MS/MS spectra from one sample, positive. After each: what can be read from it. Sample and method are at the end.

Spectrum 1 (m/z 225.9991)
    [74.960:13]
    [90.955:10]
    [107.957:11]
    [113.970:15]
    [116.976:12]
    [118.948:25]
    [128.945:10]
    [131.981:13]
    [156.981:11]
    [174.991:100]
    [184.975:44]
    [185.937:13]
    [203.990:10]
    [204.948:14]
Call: Ion formula probably C9H8NO2S2+. Some main peaks are unassigned, so the spectrum may be mixed. Elutes at 612 s.

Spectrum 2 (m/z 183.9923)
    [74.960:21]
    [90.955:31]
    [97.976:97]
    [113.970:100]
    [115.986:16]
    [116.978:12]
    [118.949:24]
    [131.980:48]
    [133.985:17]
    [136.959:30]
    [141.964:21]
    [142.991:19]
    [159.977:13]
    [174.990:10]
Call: Likely inorganic or metal-containing ion. (p = 0.80). Elutes at 614 s.

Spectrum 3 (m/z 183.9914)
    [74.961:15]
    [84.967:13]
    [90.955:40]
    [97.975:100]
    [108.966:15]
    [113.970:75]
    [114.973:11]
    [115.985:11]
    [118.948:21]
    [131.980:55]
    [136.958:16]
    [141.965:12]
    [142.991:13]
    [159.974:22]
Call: Likely inorganic or metal-containing ion. (p = 0.80). Elutes at 612 s.

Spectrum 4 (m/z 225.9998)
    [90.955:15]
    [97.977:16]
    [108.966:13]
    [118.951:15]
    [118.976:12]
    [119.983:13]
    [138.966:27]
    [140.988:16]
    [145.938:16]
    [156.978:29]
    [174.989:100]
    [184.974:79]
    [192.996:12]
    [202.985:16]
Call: Tentative formulas, best first: C9H8NO2S2+ (58% of fragment height). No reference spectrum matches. Elutes at 611 s.

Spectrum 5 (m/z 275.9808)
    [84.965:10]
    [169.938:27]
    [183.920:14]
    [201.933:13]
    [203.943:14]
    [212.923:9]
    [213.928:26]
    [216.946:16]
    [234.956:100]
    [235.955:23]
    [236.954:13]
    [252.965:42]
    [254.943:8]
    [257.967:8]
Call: Likely inorganic or metal-containing ion. This scan alone may not settle the call. (p = 0.78). Elutes at 611 s.

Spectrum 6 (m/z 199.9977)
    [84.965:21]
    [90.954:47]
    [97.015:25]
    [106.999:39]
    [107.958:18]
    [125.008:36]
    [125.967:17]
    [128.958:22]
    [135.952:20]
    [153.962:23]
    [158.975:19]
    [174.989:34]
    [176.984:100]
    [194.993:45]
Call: Likely inorganic or metal-containing ion. (p = 0.80). Elutes at 611 s.

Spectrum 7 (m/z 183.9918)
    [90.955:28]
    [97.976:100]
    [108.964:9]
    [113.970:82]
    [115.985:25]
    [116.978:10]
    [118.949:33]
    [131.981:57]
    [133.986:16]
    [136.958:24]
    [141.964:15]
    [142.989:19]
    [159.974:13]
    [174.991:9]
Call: Likely inorganic or metal-containing ion. (p = 0.80). Elutes at 611 s.

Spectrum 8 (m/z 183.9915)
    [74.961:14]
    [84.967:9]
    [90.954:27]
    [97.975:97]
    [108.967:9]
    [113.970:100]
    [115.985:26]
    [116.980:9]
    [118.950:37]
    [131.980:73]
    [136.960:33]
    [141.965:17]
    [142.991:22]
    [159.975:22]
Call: Likely inorganic or metal-containing ion. (p = 0.80). Elutes at 613 s.

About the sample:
Acquired on: impact
Run type: pooled QC
Method: organic extract, LC-MS positive
Data set: Leishmania major ear infection Apr 2017
MassIVE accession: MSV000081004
